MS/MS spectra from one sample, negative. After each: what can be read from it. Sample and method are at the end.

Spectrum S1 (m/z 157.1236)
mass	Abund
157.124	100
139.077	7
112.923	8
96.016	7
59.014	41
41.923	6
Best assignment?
Likely formula C9H18O2 ([M-H]-, ion C9H17O2-). Confidence 0.86. The spectrum may be mixed. It comes off at 101 s. Energy setting: 77.
Ranked candidates for C9H18O2 [M-H]-: Heptyl acetate, CCCCCCCOC(C)=O: 0.28 | not listed: 0.72
Peak assignments: 157.124 = C9H17O2- (precursor) | 59.014 = C2H3O2- (C7H14 lost)

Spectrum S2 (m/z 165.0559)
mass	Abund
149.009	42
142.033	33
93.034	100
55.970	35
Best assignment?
Ion formula C9H9O3-; adduct and structure open. Some main peaks are unassigned, so the spectrum may be mixed. It comes off at 109 s. Energy setting: 77.

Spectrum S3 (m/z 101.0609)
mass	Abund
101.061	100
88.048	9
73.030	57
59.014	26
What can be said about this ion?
Likely formula C5H10O2 ([M-H]-, ion C5H9O2-). Confidence 0.89. The spectrum may be mixed. It comes off at 106 s. Energy setting: 77.
Ranked candidates for C5H10O2 [M-H]-: 2-methylcyclobutane-1,1-diol, CC1CCC1(O)O: 0.40 | Pivalic acid, CC(C)(C)C(=O)O: 0.10 | not listed: 0.50
Peak assignments: 101.061 = C5H9O2- (precursor) | 73.030 = C3H5O2- (C2H4 lost) | 59.014 = C2H3O2- (C3H6 lost)

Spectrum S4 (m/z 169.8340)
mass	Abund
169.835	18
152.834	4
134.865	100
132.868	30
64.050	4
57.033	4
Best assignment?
Likely inorganic or metal-containing ion. A better scan would help confirm this. Confidence 0.78. It comes off at 105 s. Energy setting: 77.

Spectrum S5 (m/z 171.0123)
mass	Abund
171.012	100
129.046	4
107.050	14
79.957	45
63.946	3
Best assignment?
[M-H]- of C7H8O3S; a weak lead is p-Toluenesulfonic acid, Cc1ccc(S(=O)(=O)O)cc1 or something close to it. Confidence 0.52. It comes off at 107 s. Energy setting: 77.
Ranked candidates for C7H8O3S [M-H]-: p-Toluenesulfonic acid, Cc1ccc(S(=O)(=O)O)cc1: 0.48 | 2-Methylbenzenesulfonic acid, Cc1ccccc1S(=O)(=O)O: 0.19 | 3-methylbenzenesulfonic acid, Cc1cccc(S(=O)(=O)O)c1: 0.08 | not listed: 0.25
Peak assignments: 171.012 = C7H7O3S- (precursor) | 107.050 = C7H7O- (O2S lost)

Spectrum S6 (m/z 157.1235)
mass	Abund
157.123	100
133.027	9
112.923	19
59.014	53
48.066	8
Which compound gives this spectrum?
Likely formula C9H18O2 ([M-H]-, ion C9H17O2-). Confidence 0.85. The spectrum may be mixed. It comes off at 105 s. Energy setting: 77.
Ranked candidates for C9H18O2 [M-H]-: Heptyl acetate, CCCCCCCOC(C)=O: 0.28 | not listed: 0.72
Peak assignments: 157.123 = C9H17O2- (precursor) | 59.014 = C2H3O2- (C7H14 lost)

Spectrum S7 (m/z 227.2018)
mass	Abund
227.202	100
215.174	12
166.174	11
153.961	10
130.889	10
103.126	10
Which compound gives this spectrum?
Ion formula C14H27O2-; adduct and structure open. Possibly formed in the source. It comes off at 104 s. Energy setting: 77.

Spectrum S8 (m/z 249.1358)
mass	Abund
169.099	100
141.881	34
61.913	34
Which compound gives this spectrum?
Best ion formula, uncertain: C12H17N4O2-. Confidence 0.67. It comes off at 102 s. Energy setting: 77.
Peak assignments: 169.099 = C8H13N2O2- (C4H4N2 lost)

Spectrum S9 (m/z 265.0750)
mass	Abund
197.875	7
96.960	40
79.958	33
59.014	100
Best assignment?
Best ion formula, uncertain: C10H17O6S-. A better scan would help confirm this. Confidence 0.89. It comes off at 105 s. Energy setting: 77.
Peak assignments: 96.960 = HO4S- | 59.014 = C2H3O2-

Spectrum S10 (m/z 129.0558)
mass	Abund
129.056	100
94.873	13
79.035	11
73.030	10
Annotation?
Ion formula C6H9O3-; adduct and structure open. It comes off at 105 s. Energy setting: 77.

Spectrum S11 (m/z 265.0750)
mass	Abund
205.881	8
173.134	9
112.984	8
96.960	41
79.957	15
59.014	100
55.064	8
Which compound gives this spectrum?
Likely formula C10H18O6S ([M-H]-, ion C10H17O6S-). A better scan would help confirm this. Confidence 0.70. It comes off at 101 s. Energy setting: 77.
Peak assignments: 96.960 = HO4S- | 59.014 = C2H3O2-

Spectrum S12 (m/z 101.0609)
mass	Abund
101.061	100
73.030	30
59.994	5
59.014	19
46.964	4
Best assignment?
Likely formula C5H10O2 ([M-H]-, ion C5H9O2-). Confidence 0.89. It comes off at 99 s. Energy setting: 77.
Ranked candidates for C5H10O2 [M-H]-: 2-methylcyclobutane-1,1-diol, CC1CCC1(O)O: 0.37 | Ethyl propionate, CCOC(=O)CC: 0.14 | Butyl formate, CCCCOC=O: 0.03 | not listed: 0.46
Peak assignments: 101.061 = C5H9O2- (precursor) | 73.030 = C3H5O2- (C2H4 lost) | 59.014 = C2H3O2- (C3H6 lost)

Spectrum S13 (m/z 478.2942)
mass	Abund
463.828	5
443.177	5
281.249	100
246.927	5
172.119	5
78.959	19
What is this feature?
Likely formula C23H46NO7P ([M-H]-, ion C23H45NO7P-). Confidence 0.82. It comes off at 111 s. Energy setting: 77.
Peak assignments: 281.249 = C18H33O2- | 78.959 = O3P-

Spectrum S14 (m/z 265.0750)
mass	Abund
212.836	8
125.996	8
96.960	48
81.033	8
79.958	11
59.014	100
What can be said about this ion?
Likely formula C10H18O6S ([M-H]-, ion C10H17O6S-). A better scan would help confirm this. Confidence 0.79. It comes off at 108 s. Energy setting: 77.
Peak assignments: 96.960 = HO4S- | 59.014 = C2H3O2-

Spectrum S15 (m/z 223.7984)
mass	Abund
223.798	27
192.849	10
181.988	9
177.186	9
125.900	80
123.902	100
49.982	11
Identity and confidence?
Likely inorganic or metal-containing ion. Confidence 0.65. It comes off at 109 s. Energy setting: 77.

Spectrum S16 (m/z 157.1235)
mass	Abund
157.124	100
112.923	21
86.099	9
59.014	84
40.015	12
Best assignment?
Likely formula C9H18O2 ([M-H]-, ion C9H17O2-). Confidence 0.81. The spectrum may be mixed. It comes off at 109 s. Energy setting: 77.
Ranked candidates for C9H18O2 [M-H]-: Heptyl acetate, CCCCCCCOC(C)=O: 0.28 | not listed: 0.72
Peak assignments: 157.124 = C9H17O2- (precursor) | 59.014 = C2H3O2- (C7H14 lost)

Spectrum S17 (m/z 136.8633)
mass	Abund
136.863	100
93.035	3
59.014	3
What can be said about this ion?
Likely inorganic or metal-containing ion. A better scan would help confirm this. Confidence 0.76. It comes off at 104 s. Energy setting: 77.

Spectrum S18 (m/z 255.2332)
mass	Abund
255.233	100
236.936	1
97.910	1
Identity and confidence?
Ion formula C16H31O2-; adduct and structure open. A better scan would help confirm this. It comes off at 110 s. Energy setting: 77.

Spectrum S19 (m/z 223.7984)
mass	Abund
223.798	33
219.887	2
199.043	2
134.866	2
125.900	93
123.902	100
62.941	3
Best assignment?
Likely inorganic or metal-containing ion. A better scan would help confirm this. Confidence 0.78. It comes off at 102 s. Energy setting: 77.

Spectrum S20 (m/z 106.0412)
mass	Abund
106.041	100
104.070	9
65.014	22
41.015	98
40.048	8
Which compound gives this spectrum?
Likely formula C5H5N3 ([M-H]-, ion C5H4N3-). Confidence 0.81. It comes off at 100 s. Energy setting: 77.
Peak assignments: 106.041 = C5H4N3- (precursor) | 65.014 = C3HN2- (C2H3N lost)

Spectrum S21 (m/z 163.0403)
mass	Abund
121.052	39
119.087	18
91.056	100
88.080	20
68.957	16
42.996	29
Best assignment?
[M-H]- of C9H8O3; best candidate, uncertain: Phenylpyruvic acid, O=C(O)C(=O)Cc1ccccc1. Some main peaks are unassigned, so the spectrum may be mixed. It comes off at 104 s. Energy setting: 77.

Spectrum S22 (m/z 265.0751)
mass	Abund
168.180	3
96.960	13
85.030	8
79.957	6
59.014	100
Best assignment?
Likely formula C10H18O6S ([M-H]-, ion C10H17O6S-). A better scan would help confirm this. Confidence 0.72. It comes off at 98 s. Energy setting: 77.
Peak assignments: 96.960 = HO4S- | 85.030 = C4H5O2- | 59.014 = C2H3O2-

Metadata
MS platform: Thermo Orbitrap Exploris 240
Run type: pooled QC
This injection: material: Bacterial cells
Project: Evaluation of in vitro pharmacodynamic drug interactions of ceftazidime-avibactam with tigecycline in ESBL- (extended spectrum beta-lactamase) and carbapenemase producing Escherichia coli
